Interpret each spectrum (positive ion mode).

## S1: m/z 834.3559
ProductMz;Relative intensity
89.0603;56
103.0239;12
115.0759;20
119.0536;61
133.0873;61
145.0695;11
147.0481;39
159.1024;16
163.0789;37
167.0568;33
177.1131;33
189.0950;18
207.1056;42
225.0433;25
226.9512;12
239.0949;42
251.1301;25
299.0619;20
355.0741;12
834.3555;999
Fragments with one fitting formula: 115.0759 C6H11O2+, 89.0603 C4H9O2+. Often a marker: 89.0603 (polyethylene glycol unit); isomers are possible. Formula: undetermined. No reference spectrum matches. It comes off at 598 s.

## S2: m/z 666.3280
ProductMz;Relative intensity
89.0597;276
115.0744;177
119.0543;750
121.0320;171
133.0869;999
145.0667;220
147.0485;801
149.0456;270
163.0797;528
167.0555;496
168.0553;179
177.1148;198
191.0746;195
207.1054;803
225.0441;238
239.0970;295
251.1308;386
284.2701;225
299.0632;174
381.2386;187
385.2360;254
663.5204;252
Fragments with one fitting formula: 168.0553 C10H6N3+, 89.0597 C4H9O2+. Often a marker: 89.0597 (polyethylene glycol unit); isomers are possible. Formula: undetermined. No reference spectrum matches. It comes off at 549 s.

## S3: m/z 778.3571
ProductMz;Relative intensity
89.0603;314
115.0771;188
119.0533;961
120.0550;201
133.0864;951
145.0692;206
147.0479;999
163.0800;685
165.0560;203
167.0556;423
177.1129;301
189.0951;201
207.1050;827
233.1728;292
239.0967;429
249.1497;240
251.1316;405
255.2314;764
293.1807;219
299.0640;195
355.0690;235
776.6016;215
Fragments with one fitting formula: 89.0603 C4H9O2+. Often a marker: 89.0603 (polyethylene glycol unit); isomers are possible. Formula: undetermined. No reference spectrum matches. It comes off at 580 s.

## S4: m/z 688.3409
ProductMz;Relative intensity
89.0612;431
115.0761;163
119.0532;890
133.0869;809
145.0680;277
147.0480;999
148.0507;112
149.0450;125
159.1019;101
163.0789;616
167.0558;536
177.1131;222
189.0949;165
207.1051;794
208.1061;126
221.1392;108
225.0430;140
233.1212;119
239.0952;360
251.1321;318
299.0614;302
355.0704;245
Fragments with one fitting formula: 115.0761 C6H11O2+. Formula: undetermined. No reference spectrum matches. It comes off at 547 s.

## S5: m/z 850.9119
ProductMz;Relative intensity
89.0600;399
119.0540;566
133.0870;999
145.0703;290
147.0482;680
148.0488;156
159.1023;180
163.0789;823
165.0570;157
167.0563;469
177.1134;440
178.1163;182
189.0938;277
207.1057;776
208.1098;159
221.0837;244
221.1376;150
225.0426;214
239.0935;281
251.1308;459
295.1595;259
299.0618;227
Fragments with one fitting formula: 89.0600 C4H9O2+. Often a marker: 89.0600 (polyethylene glycol unit); isomers are possible. Formula: undetermined. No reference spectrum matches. It comes off at 598 s.

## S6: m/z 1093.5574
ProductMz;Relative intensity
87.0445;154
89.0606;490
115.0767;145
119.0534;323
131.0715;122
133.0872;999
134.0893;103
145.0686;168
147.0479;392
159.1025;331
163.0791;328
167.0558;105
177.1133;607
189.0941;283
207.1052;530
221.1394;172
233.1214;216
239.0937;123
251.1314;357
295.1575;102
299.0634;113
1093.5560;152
Fragments with one fitting formula: 89.0606 C4H9O2+, 87.0445 C4H7O2+. Often a marker: 89.0606 (polyethylene glycol unit); isomers are possible. Formula: undetermined. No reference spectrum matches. It comes off at 585 s.

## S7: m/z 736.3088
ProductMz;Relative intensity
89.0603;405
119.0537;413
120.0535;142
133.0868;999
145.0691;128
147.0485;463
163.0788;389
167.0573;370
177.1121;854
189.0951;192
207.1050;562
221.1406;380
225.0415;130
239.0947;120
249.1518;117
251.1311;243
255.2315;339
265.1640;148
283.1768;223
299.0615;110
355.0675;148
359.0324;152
Fragments with one fitting formula: 89.0603 C4H9O2+. Often a marker: 89.0603 (polyethylene glycol unit); isomers are possible. Formula: undetermined. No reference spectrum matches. It comes off at 583 s.

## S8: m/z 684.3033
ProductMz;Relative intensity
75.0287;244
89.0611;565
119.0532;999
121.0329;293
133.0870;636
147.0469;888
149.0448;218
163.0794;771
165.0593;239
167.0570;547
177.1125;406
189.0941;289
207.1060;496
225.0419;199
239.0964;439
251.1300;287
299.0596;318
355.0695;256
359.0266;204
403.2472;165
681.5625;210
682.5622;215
Formula: undetermined. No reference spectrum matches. It comes off at 574 s.

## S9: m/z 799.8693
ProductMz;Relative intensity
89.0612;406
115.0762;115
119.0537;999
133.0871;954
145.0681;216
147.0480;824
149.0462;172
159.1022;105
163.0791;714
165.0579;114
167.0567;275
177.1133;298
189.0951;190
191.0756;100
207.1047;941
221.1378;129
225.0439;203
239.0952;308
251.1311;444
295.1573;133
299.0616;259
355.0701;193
Fragments with one fitting formula: 115.0762 C6H11O2+. Formula: undetermined. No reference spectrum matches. It comes off at 576 s.

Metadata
Sample origin: Homo sapiens
Instrument: maXis
Side: Right
Clinical group: transplant recipients, chronic illness
Treatment: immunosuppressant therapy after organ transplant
Time: lab visit
Method: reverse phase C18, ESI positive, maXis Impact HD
Extract: methanol 100%
Material: hand skin swab
Data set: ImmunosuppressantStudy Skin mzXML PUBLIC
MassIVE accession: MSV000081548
